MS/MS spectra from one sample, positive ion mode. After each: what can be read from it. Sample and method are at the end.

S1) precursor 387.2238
86.096 111 C5H12N+
116.071 109 C5H10NO2+
128.106 88
173.092 120 C7H13N2O3+
173.129 188 C8H17N2O2+
187.108 999 C8H15N2O3+
187.145 82
188.112 100
215.139 317 C10H19N2O3+ (C7H12N2O3 lost)
286.173 113
Assignment: Tentative composition C17H31N4O6+. (p = 0.67). Observed at 1.4 min.

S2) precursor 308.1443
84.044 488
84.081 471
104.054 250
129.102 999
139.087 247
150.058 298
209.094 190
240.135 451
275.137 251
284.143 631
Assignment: Small ions: 139.087 C7H11N2O+, 84.081 C5H10N+, 84.044 C4H6NO+. Commonly read as 84.081 (lysine or pipecolate immonium), 84.044 (glutamate or glutamine fragment), though other structures fit. Observed at 1.5 min.

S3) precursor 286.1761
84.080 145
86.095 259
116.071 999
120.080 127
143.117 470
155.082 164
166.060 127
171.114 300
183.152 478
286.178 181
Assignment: Likely formula C13H23N3O4 ([M+H]+, ion C13H24N3O4+). Observed at 1.4 min.

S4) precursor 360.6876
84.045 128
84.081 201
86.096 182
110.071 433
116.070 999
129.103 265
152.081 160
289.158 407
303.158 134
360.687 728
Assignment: Small ions: 152.081 C7H10N3O+, 129.103 C6H13N2O+, 116.070 C5H10NO2+, 86.096 C5H12N+, 84.081 C5H10N+, 84.045 C4H6NO+. Commonly read as 86.096 (leucine or isoleucine immonium), 84.081 (lysine or pipecolate immonium), though other structures fit. Observed at 1.3 min.

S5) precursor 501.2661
86.096 595 C5H12N+
133.060 670 C4H9N2O3+
203.103 999
243.135 350
244.093 819 C9H14N3O5+
244.129 882 C10H18N3O4+
299.171 469
300.155 367 C13H22N3O5+
317.145 508 C12H21N4O6+ (C9H16N2O2 lost)
373.137 397 C14H21N4O8+ (C7H16N2 lost)
Assignment: Tentative composition C21H37N6O8+. (p = 0.51). Observed at 1.3 min.

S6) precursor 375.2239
84.080 313 C5H10N+
86.096 798 C5H12N+
129.103 940 C6H13N2O+
157.096 377
171.112 456 C8H15N2O2+
205.118 999 C8H17N2O4+ (C8H14N2O2 lost)
225.159 346 C12H21N2O2+ (C4H10N2O4 lost)
244.128 295 C10H18N3O4+ (C6H13NO2 lost)
262.137 316
270.183 540
Assignment: Tentative composition C16H31N4O6+. (p = 0.59). Observed at 1.4 min.

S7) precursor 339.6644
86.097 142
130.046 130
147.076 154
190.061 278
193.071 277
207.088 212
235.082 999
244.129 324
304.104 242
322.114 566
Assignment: Small ions: 86.097 C5H12N+. Observed at 1.4 min.

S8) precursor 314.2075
84.045 119 C4H6NO+
84.081 96 C5H10N+
86.096 161 C5H12N+
110.071 119 C5H8N3+
169.134 999 C9H17N2O+ (C6H11NO3 lost)
170.137 105
197.128 752 C10H17N2O2+ (C5H11NO2 lost)
198.132 100
217.156 214 C13H19N3+•
314.208 408 C15H28N3O4+ (precursor)
Assignment: Likely formula C15H27N3O4 ([M+H]+, ion C15H28N3O4+). (p = 0.82). Observed at 1.3 min.

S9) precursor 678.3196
190.061 202 C9H8N3O2+
193.073 184 C8H9N4O2+
207.088 178 C9H11N4O2+
235.082 847
244.130 585
294.120 167
304.105 439
322.115 473
435.200 399
678.321 999 C29H44N9O10+ (precursor)
Assignment: Tentative composition C29H44N9O10+. (p = 0.84). Observed at 1.4 min.

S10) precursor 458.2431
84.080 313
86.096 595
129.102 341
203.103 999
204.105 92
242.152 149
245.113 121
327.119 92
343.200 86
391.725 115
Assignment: Small ions: 86.096 C5H12N+, 84.080 C5H10N+. Commonly read as 86.096 (leucine or isoleucine immonium), 84.080 (lysine or pipecolate immonium), though other structures fit. Observed at 1.5 min.

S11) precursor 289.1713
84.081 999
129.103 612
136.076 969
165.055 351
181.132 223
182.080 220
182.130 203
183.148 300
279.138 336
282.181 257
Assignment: Small ions: 129.103 C6H13N2O+, 84.081 C5H10N+. Commonly read as 84.081 (lysine or pipecolate immonium), though other structures fit. Observed at 1.4 min.

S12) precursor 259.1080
84.044 103 C4H6NO+ (C10H9NO2 lost)
86.095 173
110.071 118
118.065 201 C8H8N+ (C6H7NO3 lost)
120.080 999 C8H10N+ (C6H5NO3 lost)
121.083 183
146.057 115
188.071 470 C11H10NO2+ (C3H5NO lost)
231.114 211 C13H15N2O2+ (CO lost)
245.095 148
Assignment: Tentative composition C14H15N2O3+. (p = 0.64). Observed at 1.3 min.

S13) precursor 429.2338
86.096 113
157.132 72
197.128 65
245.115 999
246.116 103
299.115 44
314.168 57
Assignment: Likely formula C19H32N4O7 ([M+H]+, ion C19H33N4O7+). Observed at 1.6 min.

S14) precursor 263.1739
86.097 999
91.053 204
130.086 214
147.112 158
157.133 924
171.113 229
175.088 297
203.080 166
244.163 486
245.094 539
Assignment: Small ions: 147.112 C6H15N2O2+, 86.097 C5H12N+. Commonly read as 86.097 (leucine or isoleucine immonium), though other structures fit. Observed at 1.3 min.

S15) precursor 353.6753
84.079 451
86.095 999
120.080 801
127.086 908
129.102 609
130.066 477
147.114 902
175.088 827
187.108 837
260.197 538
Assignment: Small ions: 120.080 C8H10N+. Commonly read as 120.080 (phenylalanine immonium), though other structures fit. Observed at 1.4 min.

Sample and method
Organism or sample type: Escherichia coli
Acquired on: maXis 4G
Preparation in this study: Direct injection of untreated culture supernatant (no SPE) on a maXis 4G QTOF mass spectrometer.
This injection: method: direct injection, maXis 4G; material: culture supernatant; setting: American Gut bloom isolates; extract: untreated, no SPE
Study: AMG Bloom Attack untreated supernatant
Keywords: bloom, bacteria, cultures
